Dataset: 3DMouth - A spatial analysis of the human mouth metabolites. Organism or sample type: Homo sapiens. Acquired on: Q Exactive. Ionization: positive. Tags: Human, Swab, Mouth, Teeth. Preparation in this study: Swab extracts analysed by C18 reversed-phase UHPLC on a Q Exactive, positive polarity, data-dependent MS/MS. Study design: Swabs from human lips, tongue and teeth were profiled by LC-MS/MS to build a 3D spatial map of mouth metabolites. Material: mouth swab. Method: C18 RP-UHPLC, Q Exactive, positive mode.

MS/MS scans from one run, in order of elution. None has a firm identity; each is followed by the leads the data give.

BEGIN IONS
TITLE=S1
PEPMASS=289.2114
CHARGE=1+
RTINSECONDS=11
84.9610 156
114.0917 505 C6H12NO+
155.0717 45
158.1176 999 C8H16NO2+
192.9113 49
237.9109 79
238.9190 66
248.9045 157
265.8980 46
266.9137 68
267.8872 182
285.8981 69
289.2119 432 precursor
END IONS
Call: Ion C14H29N2O4+, likely [M+H]+ of C14H28N2O4; structure open. (p = 0.74)

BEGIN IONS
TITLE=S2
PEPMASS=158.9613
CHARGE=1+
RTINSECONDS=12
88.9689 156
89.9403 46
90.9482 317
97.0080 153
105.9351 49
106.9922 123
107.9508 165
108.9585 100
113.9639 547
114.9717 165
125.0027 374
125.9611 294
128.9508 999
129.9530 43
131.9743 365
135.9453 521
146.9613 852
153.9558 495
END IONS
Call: Likely inorganic or metal-containing ion. (p = 0.80)

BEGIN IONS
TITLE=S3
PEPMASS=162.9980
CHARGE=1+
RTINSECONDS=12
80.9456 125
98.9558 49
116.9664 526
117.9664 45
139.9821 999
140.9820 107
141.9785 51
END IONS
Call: Likely inorganic or metal-containing ion. (p = 0.80)

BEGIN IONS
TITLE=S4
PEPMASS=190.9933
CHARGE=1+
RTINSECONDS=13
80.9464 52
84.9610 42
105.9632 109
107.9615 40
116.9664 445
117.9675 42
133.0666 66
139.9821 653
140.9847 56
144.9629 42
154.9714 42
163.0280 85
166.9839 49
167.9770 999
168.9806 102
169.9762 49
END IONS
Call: Likely inorganic or metal-containing ion. (p = 0.80)

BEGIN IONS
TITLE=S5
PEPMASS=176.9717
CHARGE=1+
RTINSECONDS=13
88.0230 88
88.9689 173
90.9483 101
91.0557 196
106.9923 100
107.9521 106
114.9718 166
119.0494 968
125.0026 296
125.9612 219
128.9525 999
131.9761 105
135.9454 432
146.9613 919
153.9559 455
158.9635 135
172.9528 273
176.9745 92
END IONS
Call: Likely inorganic or metal-containing ion. (p = 0.80)

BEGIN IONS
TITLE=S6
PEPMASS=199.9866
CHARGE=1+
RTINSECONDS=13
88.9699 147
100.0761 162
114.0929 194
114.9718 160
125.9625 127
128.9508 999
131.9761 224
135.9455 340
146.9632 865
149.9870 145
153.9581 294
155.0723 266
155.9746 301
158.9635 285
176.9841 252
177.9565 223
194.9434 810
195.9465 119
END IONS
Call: Likely inorganic or metal-containing ion. (p = 0.80)

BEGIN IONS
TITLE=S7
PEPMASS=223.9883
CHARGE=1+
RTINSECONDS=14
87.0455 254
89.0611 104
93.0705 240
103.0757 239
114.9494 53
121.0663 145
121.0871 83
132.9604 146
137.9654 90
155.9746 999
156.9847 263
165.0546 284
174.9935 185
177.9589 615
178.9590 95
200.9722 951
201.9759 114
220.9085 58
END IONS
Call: Likely inorganic or metal-containing ion. (p = 0.80)

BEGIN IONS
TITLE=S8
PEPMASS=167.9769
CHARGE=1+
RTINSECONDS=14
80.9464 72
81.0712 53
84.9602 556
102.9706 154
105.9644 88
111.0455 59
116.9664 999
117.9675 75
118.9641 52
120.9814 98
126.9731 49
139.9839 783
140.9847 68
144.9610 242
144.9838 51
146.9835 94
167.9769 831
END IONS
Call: Likely inorganic or metal-containing ion. (p = 0.80)

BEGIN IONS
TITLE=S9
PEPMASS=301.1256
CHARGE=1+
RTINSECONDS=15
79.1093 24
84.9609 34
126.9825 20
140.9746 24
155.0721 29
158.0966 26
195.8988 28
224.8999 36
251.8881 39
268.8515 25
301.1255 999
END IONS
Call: Ion formula probably C12H22NaO7+. A better scan would help confirm this.

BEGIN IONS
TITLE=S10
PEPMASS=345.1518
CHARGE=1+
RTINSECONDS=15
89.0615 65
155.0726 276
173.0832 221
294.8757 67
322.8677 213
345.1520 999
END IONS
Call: Ion formula probably C14H26NaO8+. This ion alone may not settle the call.

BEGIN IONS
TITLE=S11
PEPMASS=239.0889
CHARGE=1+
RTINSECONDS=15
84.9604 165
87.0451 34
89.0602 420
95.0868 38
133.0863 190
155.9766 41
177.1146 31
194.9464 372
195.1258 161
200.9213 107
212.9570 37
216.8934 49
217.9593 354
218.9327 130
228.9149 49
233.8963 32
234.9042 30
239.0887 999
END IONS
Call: Ion formula probably C10H16NaO5+. This ion alone may not settle the call.

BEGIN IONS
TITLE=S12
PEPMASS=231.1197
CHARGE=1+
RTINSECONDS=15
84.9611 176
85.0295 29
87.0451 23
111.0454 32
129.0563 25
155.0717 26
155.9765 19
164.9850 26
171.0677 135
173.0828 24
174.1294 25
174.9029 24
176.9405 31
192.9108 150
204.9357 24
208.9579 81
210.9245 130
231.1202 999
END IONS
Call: Ion formula probably C9H20NaO5+. A better scan would help confirm this.

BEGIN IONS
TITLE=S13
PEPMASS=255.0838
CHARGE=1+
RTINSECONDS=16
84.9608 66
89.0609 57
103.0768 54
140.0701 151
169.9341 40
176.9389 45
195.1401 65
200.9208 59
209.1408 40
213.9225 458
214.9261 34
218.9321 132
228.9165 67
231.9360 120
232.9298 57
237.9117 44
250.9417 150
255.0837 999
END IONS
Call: Ion formula probably C10H16NaO6+. This ion alone may not settle the call.

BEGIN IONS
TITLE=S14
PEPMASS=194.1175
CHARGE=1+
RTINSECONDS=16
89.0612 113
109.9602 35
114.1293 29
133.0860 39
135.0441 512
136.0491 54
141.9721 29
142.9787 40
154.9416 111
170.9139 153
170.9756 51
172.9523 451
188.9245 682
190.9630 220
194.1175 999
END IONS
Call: The ion is C11H16NO2+. A better scan would help confirm this.

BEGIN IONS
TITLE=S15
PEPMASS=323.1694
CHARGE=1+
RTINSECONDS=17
85.0289 999 C4H5O2+
91.0405 69 C3H7O3+
97.0288 198 C5H5O2+
99.0455 49 C5H7O2+
109.0300 148 C6H5O2+
111.0456 53 C6H7O2+
112.0508 297
127.0391 350 C6H7O3+
145.0495 343 C6H9O4+
155.0703 119
163.0623 46
173.0807 151
207.0087 50
217.1069 235 C10H17O5+
218.1141 42
END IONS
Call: Ion C14H27O8+, likely [M+H]+ of C14H26O8; structure open. (p = 0.74)

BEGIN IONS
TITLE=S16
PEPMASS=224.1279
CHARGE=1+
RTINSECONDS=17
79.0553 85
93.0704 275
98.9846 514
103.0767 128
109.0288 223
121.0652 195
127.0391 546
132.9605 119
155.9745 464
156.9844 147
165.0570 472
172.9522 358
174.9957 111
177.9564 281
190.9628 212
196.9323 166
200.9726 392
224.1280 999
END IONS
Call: Ion formula probably C12H18NO3+. Some main peaks are unassigned, so the spectrum may be mixed.

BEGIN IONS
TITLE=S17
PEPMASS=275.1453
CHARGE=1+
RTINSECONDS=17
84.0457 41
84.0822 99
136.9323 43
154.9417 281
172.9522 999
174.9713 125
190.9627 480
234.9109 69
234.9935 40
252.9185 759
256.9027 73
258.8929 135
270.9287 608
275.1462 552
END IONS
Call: The ion is C11H24NaO6+. This ion alone may not settle the call. Some main peaks are unassigned, so the spectrum may be mixed.

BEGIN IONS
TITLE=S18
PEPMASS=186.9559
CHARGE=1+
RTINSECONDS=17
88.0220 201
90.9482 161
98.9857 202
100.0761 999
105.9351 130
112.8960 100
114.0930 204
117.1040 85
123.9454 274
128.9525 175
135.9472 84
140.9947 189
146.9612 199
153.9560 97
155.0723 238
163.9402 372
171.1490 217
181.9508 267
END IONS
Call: Likely inorganic or metal-containing ion. A better scan would help confirm this. (p = 0.78)

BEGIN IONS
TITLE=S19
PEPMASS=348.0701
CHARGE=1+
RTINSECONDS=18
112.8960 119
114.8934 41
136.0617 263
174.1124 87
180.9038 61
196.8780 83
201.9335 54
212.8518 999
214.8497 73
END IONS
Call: Likely inorganic or metal-containing ion. (p = 0.80)

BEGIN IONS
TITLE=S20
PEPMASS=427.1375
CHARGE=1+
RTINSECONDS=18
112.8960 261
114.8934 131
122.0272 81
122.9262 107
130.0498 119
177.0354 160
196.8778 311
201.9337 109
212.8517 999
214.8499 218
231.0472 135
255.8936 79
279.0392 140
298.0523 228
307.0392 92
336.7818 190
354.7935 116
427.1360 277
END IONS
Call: Ion formula probably C18H28KO9+. This ion alone may not settle the call. Some main peaks are unassigned, so the spectrum may be mixed.

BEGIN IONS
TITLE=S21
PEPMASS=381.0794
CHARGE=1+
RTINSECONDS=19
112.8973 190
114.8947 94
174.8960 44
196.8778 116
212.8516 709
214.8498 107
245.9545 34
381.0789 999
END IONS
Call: Likely inorganic or metal-containing ion. (p = 0.80)

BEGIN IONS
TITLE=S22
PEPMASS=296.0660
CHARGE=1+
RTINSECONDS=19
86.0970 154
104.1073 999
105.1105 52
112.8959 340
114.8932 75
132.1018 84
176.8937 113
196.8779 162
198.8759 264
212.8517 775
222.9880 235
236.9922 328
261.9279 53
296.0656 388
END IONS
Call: [M+K]+ of C8H20NO6P, probably Glycero-3-phosphocholine, C[N+](C)(C)CCOP(=O)([O-])OCC(O)CO. Some main peaks are unassigned, so the spectrum may be mixed.

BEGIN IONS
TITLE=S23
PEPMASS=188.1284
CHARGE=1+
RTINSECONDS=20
84.0813 31 C5H10N+
100.0761 393 C5H10NO+ (loss of C4H8O2)
101.0792 28
112.8960 114
114.0915 55 C6H12NO+ (loss of C3H6O2)
114.8933 126
117.1024 34
130.0861 19 C6H12NO2+ (loss of C3H6O)
145.0759 22
160.0967 33 C7H14NO3+ (loss of C2H4)
171.1490 91
184.0125 22
188.1282 999 precursor
END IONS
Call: Ion formula probably C9H18NO3+. (p = 0.76)

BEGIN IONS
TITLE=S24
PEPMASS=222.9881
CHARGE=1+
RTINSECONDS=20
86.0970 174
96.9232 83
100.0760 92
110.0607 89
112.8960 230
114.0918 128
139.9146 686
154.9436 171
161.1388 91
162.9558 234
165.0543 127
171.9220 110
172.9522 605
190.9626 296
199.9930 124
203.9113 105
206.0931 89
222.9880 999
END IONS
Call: Likely inorganic or metal-containing ion. (p = 0.80)

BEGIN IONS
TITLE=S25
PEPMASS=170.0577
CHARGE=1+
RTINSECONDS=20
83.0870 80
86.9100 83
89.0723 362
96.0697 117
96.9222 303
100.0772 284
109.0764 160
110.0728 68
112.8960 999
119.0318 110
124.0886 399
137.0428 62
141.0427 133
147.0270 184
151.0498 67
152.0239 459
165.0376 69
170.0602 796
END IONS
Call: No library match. Formula: undetermined.
